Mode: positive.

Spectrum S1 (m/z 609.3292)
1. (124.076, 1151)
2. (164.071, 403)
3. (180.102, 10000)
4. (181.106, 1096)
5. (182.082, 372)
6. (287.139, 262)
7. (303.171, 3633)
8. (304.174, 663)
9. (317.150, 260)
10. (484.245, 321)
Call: Likely formula C33H44N4O7 ([M+H]+, ion C33H45N4O7+). Likely class: Tetrapyrroles and derivatives. tR 3.6 min.
Structure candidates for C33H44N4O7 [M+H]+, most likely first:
- 30% CCC1=C(C)C(Cc2[nH]c(Cc3[nH]c(CC4NC(=O)C(C)=C4CCO)c(C)c3CCC(=O)O)c(CCC(=O)O)c2C)NC1=O
- 4% CC=C1C(=O)NC(Cc2[nH]c(Cc3[nH]c(=CC4NC(=O)C(C)C4CC)c(=CO)c3CCC(=O)O)c(CCC(=O)O)c2C)C1C
- 4% CCC1C(=O)NC(Cc2[nH]c(Cc3[nH]c(C=C4NC(=O)C(C)C4CC)c(C)c3CCC(=O)O)c(CCC(=O)O)c2C)C1=CO
- 62% none of these
Peak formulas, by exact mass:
- 124.076 C7H10NO+
- 164.071 C9H10NO2+
- 180.102 C10H14NO2+
- 303.171 C17H23N2O3+

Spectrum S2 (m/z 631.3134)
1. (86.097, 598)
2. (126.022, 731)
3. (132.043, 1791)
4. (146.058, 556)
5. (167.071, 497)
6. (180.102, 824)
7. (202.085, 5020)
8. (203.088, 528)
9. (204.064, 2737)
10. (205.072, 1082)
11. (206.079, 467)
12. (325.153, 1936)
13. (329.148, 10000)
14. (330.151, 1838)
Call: Best ion formula, uncertain: C33H44N4NaO7+. tR 3.6 min.
Structure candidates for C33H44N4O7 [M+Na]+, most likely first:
- 25% CCC1=C(C)C(Cc2[nH]c(Cc3[nH]c(CC4NC(=O)C(C)=C4CCO)c(C)c3CCC(=O)O)c(CCC(=O)O)c2C)NC1=O
- 75% none of these
Peak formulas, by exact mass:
- 86.097 C5H12N+
- 132.043 C6H7NNaO+
- 146.058 C7H9NNaO+
- 167.071 C9H11O3+
- 180.102 C10H14NO2+
- 202.085 C10H13NNaO2+
- 204.064 C9H11NNaO3+
- 206.079 C9H13NNaO3+
- 325.153 C17H22N2NaO3+

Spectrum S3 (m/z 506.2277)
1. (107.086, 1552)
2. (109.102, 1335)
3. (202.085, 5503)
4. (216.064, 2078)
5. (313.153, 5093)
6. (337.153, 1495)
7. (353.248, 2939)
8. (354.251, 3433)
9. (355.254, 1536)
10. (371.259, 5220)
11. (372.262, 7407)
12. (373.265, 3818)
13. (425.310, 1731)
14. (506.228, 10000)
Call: Likely formula C26H33N3O6 ([M+Na]+, ion C26H33N3NaO6+). tR 3.6 min.
Peak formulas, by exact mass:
- 107.086 C8H11+
- 109.102 C8H13+
- 202.085 C10H13NNaO2+
- 216.064 C10H11NNaO3+
- 313.153 C16H22N2NaO3+
- 337.153 C18H22N2NaO3+
- 353.248 C24H33O2+
- 506.228 C26H33N3NaO6+ (precursor)

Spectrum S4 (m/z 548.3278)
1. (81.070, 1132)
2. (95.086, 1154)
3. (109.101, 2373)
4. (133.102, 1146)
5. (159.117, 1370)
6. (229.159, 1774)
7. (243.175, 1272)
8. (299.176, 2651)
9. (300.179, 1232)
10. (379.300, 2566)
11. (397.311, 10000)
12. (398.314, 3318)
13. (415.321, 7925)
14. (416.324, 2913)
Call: Best ion formula, uncertain: C27H50NO8S+. tR 3.6 min.

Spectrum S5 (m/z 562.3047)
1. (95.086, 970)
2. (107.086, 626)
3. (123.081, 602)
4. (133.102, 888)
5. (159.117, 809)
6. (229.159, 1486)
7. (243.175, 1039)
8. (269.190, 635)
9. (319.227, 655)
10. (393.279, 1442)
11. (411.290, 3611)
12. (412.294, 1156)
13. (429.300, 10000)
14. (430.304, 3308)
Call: Likely formula C27H44O9S ([M+NH4]+, ion C27H48NO9S+). tR 3.6 min.

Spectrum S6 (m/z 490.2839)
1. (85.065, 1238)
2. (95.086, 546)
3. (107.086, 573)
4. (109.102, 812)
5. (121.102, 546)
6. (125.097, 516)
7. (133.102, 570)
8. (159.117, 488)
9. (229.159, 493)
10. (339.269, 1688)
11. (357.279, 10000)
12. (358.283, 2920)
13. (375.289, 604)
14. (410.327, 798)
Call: Likely formula C24H40O7S ([M+NH4]+, ion C24H44NO7S+). tR 3.6 min.

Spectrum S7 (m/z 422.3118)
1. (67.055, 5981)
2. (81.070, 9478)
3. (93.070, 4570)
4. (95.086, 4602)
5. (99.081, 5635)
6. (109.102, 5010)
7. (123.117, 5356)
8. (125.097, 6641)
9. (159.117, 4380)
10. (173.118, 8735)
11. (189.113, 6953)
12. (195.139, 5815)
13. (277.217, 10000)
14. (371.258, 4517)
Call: Probably MG 18:1;O3, C21H40O7, as [M+NH4]+. tR 3.7 min.
Peak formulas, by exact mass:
- 67.055 C5H7+
- 81.070 C6H9+
- 93.070 C7H9+
- 95.086 C7H11+
- 99.081 C6H11O+
- 109.102 C8H13+
- 123.117 C9H15+
- 125.097 C8H13O+
- 159.117 C12H15+
- 173.118 C9H17O3+
- 189.113 C9H17O4+
- 195.139 C12H19O2+
- 277.217 C18H29O2+

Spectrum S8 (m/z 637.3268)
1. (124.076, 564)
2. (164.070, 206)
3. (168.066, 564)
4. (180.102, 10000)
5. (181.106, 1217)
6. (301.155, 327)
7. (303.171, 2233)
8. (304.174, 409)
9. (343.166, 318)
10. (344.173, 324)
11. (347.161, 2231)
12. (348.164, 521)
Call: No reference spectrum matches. Formula candidates: C31H49N4O8S+ (score 0.11, explains 100%). Small ions: 168.066 C8H10NO3+, 124.076 C7H10NO+. tR 3.7 min.

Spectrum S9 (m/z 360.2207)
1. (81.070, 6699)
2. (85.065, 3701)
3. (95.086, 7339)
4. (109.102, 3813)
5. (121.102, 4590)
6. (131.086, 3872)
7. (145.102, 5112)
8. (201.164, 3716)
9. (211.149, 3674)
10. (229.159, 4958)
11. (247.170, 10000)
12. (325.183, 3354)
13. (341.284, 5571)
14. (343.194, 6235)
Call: Best ion formula, uncertain: C18H34NO4S+. tR 3.7 min.
Peak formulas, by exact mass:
- 81.070 C6H9+
- 85.065 C5H9O+
- 95.086 C7H11+
- 109.102 C8H13+
- 121.102 C9H13+
- 131.086 C10H11+
- 145.102 C11H13+
- 201.164 C15H21+
- 211.149 C16H19+
- 229.159 C16H21O+
- 247.170 C16H23O2+
- 325.183 C18H29O3S+ (H2O + NH3 lost)
- 343.194 C18H31O4S+ (NH3 lost)

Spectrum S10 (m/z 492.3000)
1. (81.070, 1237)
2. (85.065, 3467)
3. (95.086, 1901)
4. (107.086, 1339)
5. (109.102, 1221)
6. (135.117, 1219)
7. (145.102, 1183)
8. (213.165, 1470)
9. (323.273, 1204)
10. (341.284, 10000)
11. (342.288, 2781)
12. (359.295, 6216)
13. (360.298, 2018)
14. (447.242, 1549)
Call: Likely formula C24H42O7S ([M+NH4]+, ion C24H46NO7S+). tR 3.7 min.

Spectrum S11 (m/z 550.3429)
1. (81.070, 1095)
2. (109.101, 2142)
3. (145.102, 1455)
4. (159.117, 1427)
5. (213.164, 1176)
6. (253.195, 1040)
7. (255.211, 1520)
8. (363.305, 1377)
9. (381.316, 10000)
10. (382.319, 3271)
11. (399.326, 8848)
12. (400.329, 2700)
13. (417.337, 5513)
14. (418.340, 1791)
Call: Likely formula C27H48O8S ([M+NH4]+, ion C27H52NO8S+). tR 3.7 min.

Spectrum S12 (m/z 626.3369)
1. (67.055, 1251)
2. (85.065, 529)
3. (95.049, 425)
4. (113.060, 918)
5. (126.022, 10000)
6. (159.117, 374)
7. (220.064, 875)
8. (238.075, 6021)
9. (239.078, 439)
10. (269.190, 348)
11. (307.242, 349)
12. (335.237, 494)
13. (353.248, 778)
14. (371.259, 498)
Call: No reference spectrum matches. No confident formula. Small ions: 113.060 C6H9O2+, 85.065 C5H9O+, 67.055 C5H7+. tR 3.7 min.

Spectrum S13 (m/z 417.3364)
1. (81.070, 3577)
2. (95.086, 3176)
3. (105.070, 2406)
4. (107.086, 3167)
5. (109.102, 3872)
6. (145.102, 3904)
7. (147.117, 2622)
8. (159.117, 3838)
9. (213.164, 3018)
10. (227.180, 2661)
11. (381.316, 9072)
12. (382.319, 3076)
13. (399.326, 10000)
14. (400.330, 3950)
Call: Likely formula C27H48O5 ([M+H-2H2O]+, ion C27H45O3+). Likely class: Steroids and steroid derivatives. tR 3.7 min.
Structure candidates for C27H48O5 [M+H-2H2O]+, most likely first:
- 6% CC(CO)CC(O)CC(C)C1CCC2C3C(O)CC4CC(O)CCC4(C)C3CC(O)C12C
- 5% Latimerol, CC(CCCC(CO)CO)C1CCC2C3C(O)CC4CC(O)CCC4(C)C3CC(O)C12C
- 4% 5beta-Bufol, CC(CCCC(C)(O)CO)C1CCC2C3C(O)CC4CC(O)CCC4(C)C3CC(O)C12C
- 85% none of these
Peak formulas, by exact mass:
- 81.070 C6H9+
- 95.086 C7H11+
- 105.070 C8H9+
- 107.086 C8H11+
- 109.102 C8H13+
- 145.102 C11H13+
- 147.117 C11H15+
- 159.117 C12H15+
- 213.164 C16H21+
- 227.180 C17H23+
- 381.316 C27H41O+ (2 H2O lost)
- 399.326 C27H43O2+ (H2O lost)

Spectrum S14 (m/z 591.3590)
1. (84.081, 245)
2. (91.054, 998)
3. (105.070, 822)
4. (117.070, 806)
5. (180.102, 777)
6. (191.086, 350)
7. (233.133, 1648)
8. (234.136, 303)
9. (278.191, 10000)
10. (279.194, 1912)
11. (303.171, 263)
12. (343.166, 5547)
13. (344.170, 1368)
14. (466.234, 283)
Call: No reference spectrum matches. No confident formula. Small ions: 117.070 C9H9+, 105.070 C8H9+, 91.054 C7H7+. tR 3.8 min.

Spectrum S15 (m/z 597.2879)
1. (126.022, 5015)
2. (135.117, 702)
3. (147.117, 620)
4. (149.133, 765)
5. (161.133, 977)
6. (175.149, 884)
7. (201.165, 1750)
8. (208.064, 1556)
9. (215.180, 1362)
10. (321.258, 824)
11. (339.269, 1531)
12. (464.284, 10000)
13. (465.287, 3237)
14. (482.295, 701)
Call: The ion is C26H49N2O9S2+. tR 3.8 min.

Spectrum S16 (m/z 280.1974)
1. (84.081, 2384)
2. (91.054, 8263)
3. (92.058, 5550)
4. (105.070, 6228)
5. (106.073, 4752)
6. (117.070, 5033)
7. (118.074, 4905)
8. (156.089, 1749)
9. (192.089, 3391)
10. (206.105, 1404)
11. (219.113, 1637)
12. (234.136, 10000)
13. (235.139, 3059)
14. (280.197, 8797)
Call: Best ion formula, uncertain: C20H24N+. The selected precursor is its M+2 isotope peak. tR 3.8 min.

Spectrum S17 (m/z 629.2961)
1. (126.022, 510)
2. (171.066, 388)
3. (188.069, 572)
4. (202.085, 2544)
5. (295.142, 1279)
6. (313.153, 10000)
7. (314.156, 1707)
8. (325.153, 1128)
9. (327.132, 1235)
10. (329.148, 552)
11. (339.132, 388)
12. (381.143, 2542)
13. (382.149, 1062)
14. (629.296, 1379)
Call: Likely formula C33H42N4O7 ([M+Na]+, ion C33H42N4NaO7+). Likely class: Tetrapyrroles and derivatives. tR 3.8 min.
Peak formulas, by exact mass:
- 188.069 C9H11NNaO2+
- 202.085 C10H13NNaO2+
- 295.142 C16H20N2NaO2+
- 313.153 C16H22N2NaO3+
- 329.148 C16H22N2NaO4+
- 629.296 C33H42N4NaO7+ (precursor)

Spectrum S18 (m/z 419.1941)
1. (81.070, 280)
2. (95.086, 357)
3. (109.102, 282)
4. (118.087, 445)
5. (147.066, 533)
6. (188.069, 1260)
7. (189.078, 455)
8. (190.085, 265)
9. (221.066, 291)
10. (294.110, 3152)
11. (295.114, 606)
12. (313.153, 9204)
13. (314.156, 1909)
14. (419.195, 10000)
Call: Best ion formula, uncertain: C23H28N2NaO4+. tR 3.9 min.
Peak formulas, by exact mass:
- 118.087 C5H12NO2+
- 147.066 C6H11O4+
- 188.069 C9H11NNaO2+
- 294.110 C16H17NNaO3+
- 313.153 C16H22N2NaO3+
- 419.195 C23H28N2NaO4+ (precursor)

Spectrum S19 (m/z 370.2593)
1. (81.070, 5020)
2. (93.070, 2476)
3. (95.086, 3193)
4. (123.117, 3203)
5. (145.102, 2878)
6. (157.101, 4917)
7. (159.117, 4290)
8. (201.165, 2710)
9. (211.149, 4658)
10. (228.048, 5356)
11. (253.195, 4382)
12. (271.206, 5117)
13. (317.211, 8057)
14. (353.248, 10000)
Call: Likely formula C20H32O5 ([M+NH4]+, ion C20H36NO5+). tR 3.9 min.
Peak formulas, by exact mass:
- 81.070 C6H9+
- 93.070 C7H9+
- 95.086 C7H11+
- 123.117 C9H15+
- 145.102 C11H13+
- 157.101 C12H13+
- 159.117 C12H15+
- 201.165 C15H21+
- 253.195 C19H25+
- 271.206 C19H27O+ (CH9NO4 lost)
- 317.211 C20H29O3+ (2 H2O + NH3 lost)

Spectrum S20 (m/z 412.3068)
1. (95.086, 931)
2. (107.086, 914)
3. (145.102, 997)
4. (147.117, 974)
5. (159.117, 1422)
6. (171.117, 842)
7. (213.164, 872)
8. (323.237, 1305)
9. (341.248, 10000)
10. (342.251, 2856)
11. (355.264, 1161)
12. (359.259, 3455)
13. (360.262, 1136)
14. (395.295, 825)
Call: Tentatively Norcholic acid, CC(CC(=O)O)C1CCC2C3C(O)CC4CC(O)CCC4(C)C3CC(O)C12C or a related isomer (C23H38O5, [M+NH4]+). Likely class: Steroids and steroid derivatives. This scan alone may not settle the call. tR 3.9 min.
Structure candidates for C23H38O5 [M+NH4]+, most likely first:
- 11% Norcholic acid, CC(CC(=O)O)C1CCC2C3C(O)CC4CC(O)CCC4(C)C3CC(O)C12C
- 5% CC(CCC(=O)O)C1CCC2C1C(O)CC1C2C(O)CC2CC(O)CCC21C
- 3% Noravicholic acid, CC(CC(=O)O)C1C(O)CC2C3C(O)CC4CC(O)CCC4(C)C3CCC21C
- 3% CC(CCC(=O)O)C1CCC2C3C(O)CC4CC(O)CCC4C3CC(O)C12C
- 3% CC12CCC(O)CC1CC(O)C1C2CC(O)C2(C)C(CCCC(=O)O)CCC12
- 75% none of these
Peak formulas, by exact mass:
- 95.086 C7H11+
- 107.086 C8H11+
- 145.102 C11H13+
- 147.117 C11H15+
- 159.117 C12H15+
- 171.117 C13H15+
- 213.164 C16H21+
- 323.237 C23H31O+ (H11NO4 lost)
- 341.248 C23H33O2+ (H9NO3 lost)
- 359.259 C23H35O3+ (2 H2O + NH3 lost)

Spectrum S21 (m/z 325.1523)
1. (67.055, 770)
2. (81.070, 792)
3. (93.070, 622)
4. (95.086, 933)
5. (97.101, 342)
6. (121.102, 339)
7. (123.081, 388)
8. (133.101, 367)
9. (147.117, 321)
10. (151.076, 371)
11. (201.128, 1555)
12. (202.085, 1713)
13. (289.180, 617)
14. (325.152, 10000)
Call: Likely formula C17H22N2O3 ([M+Na]+, ion C17H22N2NaO3+). This ion alone may not settle the call. tR 3.9 min.
Peak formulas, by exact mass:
- 67.055 C5H7+
- 81.070 C6H9+
- 93.070 C7H9+
- 95.086 C7H11+
- 97.101 C7H13+
- 121.102 C9H13+
- 123.081 C8H11O+
- 133.101 C10H13+
- 147.117 C11H15+
- 151.076 C9H11O2+
- 201.128 C14H17O+
- 202.085 C10H13NNaO2+
- 325.152 C17H22N2NaO3+ (precursor)

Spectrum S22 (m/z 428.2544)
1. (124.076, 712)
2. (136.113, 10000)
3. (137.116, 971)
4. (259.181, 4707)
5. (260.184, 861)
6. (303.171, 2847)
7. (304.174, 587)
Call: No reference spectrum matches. Formula candidates: C24H34N3O4+ (score 0.54, explains 77%). If right, neutral C24H33N3O4, [M+H]+. Under C24H34N3O4+: main product ions: 303.171 C17H23N2O3+, 259.181 C16H23N2O+, 136.113 C9H14N+, 124.076 C7H10NO+. tR 3.9 min.

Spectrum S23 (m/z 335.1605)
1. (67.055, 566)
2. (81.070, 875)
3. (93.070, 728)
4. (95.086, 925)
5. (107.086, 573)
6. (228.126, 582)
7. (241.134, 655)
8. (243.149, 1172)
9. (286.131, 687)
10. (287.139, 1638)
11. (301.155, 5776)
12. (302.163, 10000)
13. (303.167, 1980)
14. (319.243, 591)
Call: Best ion formula, uncertain: C17H23N2O5+. The call may need more than this one scan. tR 3.9 min.

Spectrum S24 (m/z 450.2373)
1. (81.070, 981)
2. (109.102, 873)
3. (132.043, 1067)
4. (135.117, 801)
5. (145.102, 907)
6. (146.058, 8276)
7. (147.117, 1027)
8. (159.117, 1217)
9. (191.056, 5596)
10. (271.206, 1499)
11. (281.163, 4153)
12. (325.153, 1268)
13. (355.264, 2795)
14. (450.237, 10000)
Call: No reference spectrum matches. Formula candidates: C24H33N3NaO4+ (score 0.11, explains 96%). Small ions: 159.117 C12H15+, 147.117 C11H15+, 145.102 C11H13+, 135.117 C10H15+, 109.102 C8H13+, 81.070 C6H9+. tR 3.9 min.

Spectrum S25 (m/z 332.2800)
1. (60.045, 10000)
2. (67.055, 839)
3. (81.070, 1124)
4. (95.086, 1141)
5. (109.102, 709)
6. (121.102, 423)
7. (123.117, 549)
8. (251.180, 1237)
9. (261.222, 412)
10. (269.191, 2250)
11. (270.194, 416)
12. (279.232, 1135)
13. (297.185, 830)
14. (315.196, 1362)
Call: Likely formula C18H37NO4 ([M+H]+, ion C18H38NO4+). tR 3.9 min.
Peak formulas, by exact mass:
- 60.045 C2H6NO+
- 67.055 C5H7+
- 81.070 C6H9+
- 95.086 C7H11+
- 109.102 C8H13+
- 121.102 C9H13+
- 123.117 C9H15+
- 261.222 C18H29O+ (H9NO3 lost)
- 279.232 C18H31O2+ (2 H2O + NH3 lost)

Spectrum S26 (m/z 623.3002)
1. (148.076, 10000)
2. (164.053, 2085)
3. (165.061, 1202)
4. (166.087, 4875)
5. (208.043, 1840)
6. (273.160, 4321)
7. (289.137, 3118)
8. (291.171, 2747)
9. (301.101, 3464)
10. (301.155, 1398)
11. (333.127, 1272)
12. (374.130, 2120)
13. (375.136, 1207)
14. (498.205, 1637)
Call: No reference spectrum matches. Formula candidates: C31H47N2O9S+ (score 0.08, explains 97%). tR 3.9 min.

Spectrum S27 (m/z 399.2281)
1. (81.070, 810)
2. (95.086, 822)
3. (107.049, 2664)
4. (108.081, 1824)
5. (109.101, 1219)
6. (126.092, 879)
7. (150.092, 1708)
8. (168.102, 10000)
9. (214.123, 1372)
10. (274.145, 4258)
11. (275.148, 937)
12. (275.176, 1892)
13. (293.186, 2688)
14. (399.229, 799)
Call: Likely formula C23H30N2O4 ([M+H]+, ion C23H31N2O4+). tR 3.9 min.
Peak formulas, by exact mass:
- 81.070 C6H9+
- 95.086 C7H11+
- 107.049 C7H7O+
- 108.081 C7H10N+
- 109.101 C8H13+
- 126.092 C7H12NO+
- 150.092 C9H12NO+
- 168.102 C9H14NO2+
- 214.123 C14H16NO+
- 274.145 C16H20NO3+
- 275.176 C16H23N2O2+
- 293.186 C16H25N2O3+
- 399.229 C23H31N2O4+ (precursor)

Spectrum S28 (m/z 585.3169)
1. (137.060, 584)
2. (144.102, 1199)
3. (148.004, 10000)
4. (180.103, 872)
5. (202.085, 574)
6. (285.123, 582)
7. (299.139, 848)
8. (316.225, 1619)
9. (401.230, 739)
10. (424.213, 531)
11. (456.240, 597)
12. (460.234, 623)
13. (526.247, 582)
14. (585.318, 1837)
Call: Best ion formula, uncertain: C27H50N2NaO8S+. tR 3.9 min.
Structure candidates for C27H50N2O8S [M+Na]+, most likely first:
- 15% C[N+](C)(C)CC(CC(=O)[O-])OC(=O)CCCCCCCC=CCCCCCCCC(=O)NCCS(=O)(=O)O (in silico)
- 85% none of these
Peak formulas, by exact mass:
- 137.060 C8H9O2+
- 144.102 C7H14NO2+
- 148.004 C2H7NNaO3S+
- 180.103 C10H14NO2+
- 202.085 C10H13NNaO2+
- 285.123 C16H17N2O3+
- 299.139 C17H19N2O3+
- 316.225 C18H31NNaO2+
- 424.213 C20H35NNaO5S+
- 456.240 C21H39NNaO6S+
- 460.234 C20H39NNaO7S+
- 526.247 C24H41NNaO8S+ (C3H9N lost)
- 585.318 C27H50N2NaO8S+ (precursor)

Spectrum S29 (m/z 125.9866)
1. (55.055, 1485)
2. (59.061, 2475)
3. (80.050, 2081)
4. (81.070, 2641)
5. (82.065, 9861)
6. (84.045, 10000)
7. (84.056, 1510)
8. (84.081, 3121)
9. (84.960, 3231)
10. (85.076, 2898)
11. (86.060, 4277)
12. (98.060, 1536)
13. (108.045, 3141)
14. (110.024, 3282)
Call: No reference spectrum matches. No confident formula. tR 4.0 min.

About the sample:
Species: Mus musculus
Instrument: Q Exactive
Material: feces
Project: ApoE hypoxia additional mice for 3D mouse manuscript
Tags: bile acids, murine
